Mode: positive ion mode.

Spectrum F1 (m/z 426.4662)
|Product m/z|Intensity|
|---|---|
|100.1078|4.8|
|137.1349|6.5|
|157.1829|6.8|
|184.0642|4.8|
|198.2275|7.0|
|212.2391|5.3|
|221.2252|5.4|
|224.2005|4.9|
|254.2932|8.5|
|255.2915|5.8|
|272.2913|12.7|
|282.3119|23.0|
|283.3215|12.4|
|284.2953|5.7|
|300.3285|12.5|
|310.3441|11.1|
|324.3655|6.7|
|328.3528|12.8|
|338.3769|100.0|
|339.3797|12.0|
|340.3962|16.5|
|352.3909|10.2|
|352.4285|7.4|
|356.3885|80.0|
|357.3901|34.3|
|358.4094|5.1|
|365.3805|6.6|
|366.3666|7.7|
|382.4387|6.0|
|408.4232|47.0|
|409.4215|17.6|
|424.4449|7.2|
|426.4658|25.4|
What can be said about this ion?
Tentative composition C28H60NO+. This scan alone may not settle the call. RT 557 s.

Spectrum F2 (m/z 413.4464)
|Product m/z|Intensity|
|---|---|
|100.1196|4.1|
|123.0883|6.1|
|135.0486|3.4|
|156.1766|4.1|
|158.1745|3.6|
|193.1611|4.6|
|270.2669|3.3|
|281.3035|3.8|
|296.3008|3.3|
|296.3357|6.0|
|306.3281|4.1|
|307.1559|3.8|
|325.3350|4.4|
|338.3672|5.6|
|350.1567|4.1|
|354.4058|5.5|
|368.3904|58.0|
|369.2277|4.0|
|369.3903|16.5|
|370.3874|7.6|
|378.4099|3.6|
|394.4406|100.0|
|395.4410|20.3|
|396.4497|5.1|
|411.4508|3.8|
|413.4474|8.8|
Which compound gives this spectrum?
Tentative composition C26H57N2O+. This ion alone may not settle the call. Much of the strong signal is not assigned to this ion. RT 584 s.

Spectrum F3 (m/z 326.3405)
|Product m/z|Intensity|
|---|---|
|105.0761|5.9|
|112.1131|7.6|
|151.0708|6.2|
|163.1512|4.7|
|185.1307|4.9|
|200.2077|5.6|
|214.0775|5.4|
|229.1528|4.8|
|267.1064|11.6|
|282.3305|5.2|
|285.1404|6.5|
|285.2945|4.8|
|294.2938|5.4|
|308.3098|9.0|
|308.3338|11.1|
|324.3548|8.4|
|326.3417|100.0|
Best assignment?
Tentative composition C21H44NO+. RT 553 s.

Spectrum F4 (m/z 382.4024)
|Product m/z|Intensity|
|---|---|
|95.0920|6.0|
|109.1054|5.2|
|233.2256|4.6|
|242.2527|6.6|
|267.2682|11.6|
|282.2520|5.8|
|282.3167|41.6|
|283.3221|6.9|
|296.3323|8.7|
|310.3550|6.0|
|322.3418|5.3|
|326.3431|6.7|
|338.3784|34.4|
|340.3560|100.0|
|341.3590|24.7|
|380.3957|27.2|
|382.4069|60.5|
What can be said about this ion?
Composition C25H52NO+; not identified further. This scan alone may not settle the call. RT 561 s.

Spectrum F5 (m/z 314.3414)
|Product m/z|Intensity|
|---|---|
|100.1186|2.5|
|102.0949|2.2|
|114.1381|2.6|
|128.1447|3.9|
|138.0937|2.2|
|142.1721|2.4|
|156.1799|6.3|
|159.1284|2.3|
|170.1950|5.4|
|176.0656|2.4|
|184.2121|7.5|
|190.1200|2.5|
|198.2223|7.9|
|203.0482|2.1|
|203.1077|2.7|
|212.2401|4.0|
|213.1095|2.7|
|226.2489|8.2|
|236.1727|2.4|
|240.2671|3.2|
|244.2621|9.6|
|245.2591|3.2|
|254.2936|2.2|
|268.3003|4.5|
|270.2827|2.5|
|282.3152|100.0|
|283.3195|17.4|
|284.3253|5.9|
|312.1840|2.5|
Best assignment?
Tentative composition C20H44NO+. This scan alone may not settle the call. RT 586 s.
Peak assignments: m/z 198.2223 C13H28N+; m/z 268.3003 C18H38N+ (C2H6O lost); m/z 282.3152 C19H40N+ (CH4O lost)

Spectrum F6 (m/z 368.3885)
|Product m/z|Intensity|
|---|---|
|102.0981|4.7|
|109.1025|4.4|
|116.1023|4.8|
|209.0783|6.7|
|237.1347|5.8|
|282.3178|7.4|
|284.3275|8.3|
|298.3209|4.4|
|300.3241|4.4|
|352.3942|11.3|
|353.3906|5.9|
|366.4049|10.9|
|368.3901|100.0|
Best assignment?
Tentative composition C24H50NO+. RT 567 s.

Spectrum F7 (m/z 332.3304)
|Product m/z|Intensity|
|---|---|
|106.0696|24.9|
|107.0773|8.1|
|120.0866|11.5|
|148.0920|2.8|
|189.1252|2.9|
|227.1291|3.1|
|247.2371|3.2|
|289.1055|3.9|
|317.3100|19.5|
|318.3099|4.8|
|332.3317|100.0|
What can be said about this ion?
Tentative composition C23H42N+. This scan alone may not settle the call. RT 556 s.

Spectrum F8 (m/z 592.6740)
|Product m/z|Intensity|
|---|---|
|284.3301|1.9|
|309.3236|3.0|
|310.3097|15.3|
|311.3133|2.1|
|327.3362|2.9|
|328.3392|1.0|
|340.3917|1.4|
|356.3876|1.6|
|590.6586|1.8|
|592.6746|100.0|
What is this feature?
Tentative composition C41H86N+. RT 567 s.

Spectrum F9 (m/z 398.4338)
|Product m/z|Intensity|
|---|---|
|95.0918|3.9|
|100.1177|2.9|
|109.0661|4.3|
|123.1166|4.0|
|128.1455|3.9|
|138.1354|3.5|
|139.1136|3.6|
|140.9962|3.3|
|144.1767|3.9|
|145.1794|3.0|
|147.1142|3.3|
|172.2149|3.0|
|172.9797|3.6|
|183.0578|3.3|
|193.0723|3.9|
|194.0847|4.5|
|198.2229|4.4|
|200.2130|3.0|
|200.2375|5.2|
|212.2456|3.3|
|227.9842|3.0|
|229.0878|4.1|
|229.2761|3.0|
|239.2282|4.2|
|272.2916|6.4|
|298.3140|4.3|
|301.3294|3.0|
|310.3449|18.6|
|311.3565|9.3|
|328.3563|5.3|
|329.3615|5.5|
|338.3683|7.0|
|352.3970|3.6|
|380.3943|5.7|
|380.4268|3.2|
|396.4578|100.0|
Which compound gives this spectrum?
Tentative composition C26H56NO+. This scan alone may not settle the call. Much of the strong signal is not assigned to this ion. RT 568 s.

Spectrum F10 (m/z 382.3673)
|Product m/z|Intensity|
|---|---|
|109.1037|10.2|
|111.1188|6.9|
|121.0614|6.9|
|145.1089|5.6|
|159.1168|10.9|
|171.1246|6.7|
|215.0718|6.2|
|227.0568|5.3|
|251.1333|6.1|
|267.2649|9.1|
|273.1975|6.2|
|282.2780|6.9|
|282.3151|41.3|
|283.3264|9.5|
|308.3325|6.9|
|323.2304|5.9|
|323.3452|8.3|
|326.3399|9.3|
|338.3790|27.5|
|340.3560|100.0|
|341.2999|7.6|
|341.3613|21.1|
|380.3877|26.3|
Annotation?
Composition C24H48NO2+; not identified further. This scan alone may not settle the call. RT 562 s.

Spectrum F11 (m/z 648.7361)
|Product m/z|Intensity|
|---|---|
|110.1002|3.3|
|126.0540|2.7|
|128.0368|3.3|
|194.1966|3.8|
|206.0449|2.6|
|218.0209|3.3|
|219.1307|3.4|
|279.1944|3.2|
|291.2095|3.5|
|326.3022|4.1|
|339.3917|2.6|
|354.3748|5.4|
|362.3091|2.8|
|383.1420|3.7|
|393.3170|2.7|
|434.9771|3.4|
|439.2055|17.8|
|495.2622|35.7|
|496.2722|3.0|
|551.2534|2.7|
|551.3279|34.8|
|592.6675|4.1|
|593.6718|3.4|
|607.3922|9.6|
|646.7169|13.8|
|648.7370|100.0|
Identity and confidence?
Tentative composition C45H94N+. This scan alone may not settle the call. RT 572 s.

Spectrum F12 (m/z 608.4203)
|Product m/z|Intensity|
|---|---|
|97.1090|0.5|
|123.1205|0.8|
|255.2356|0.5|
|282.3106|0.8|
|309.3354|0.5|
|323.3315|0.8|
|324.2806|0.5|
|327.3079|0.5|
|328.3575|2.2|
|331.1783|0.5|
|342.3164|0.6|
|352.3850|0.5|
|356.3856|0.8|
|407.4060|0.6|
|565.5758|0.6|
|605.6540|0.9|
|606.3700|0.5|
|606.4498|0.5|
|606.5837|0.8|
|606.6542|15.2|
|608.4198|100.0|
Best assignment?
Tentative composition C36H60NNaO3P+. This ion alone may not settle the call. RT 580 s.

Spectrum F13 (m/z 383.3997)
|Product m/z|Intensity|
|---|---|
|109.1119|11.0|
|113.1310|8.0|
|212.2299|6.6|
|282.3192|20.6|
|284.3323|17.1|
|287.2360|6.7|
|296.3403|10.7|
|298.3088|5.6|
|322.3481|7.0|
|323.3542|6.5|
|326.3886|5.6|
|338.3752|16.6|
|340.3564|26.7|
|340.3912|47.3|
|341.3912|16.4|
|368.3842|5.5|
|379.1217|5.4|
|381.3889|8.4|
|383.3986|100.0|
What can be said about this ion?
Tentative composition C24H51N2O+. This scan alone may not settle the call. RT 570 s.

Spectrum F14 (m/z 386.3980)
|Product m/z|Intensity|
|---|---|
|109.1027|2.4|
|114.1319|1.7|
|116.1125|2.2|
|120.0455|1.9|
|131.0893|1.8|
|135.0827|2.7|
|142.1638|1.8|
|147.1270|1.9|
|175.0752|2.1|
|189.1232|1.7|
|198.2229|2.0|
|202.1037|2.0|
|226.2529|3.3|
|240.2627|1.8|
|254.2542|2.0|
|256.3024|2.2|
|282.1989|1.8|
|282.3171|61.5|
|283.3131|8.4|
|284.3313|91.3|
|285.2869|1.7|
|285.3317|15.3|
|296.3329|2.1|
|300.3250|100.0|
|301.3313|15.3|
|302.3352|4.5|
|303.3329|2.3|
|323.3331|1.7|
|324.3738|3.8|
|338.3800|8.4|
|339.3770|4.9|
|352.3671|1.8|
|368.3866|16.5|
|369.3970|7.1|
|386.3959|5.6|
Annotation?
C24H52NO2+; most likely C24H51NO2 as [M+H]+. No structure assigned. RT 563 s.
Peak assignments: m/z 282.3171 C19H40N+; m/z 284.3313 C19H42N+; m/z 338.3800 C23H48N+ (CH4O2 lost)

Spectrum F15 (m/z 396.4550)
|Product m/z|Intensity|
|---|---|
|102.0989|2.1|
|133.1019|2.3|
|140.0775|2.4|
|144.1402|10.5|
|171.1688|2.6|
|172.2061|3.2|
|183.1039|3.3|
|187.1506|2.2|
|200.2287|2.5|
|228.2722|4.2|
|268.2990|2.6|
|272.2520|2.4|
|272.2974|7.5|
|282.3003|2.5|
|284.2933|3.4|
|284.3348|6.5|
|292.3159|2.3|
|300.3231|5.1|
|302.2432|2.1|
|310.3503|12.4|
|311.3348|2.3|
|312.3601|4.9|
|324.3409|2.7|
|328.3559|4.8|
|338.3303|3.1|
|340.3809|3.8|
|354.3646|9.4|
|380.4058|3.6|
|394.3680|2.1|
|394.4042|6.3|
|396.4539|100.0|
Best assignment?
By mass alone: 172.2061 C11H26N+, 133.1019 C10H13+. RT 562 s.

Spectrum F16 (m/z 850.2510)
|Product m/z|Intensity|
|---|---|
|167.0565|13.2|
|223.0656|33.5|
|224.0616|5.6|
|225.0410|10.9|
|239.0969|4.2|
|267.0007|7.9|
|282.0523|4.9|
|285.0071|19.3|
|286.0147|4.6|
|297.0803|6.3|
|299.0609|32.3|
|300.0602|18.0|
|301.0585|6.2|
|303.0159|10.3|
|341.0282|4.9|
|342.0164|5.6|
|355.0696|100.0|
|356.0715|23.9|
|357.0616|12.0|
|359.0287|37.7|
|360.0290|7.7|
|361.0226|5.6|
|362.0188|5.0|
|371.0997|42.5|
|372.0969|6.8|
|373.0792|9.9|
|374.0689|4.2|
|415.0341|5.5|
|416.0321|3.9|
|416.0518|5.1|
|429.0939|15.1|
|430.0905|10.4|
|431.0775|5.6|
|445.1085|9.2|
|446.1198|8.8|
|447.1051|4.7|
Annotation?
Reads as siloxane background ion. RT 565 s.

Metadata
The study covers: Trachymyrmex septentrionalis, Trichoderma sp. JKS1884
Mass spectrometer: maXis
Extract: dichloromethane:methanol 2:1
Treatment: PBS control
Material: ants
Time: day 0
Title: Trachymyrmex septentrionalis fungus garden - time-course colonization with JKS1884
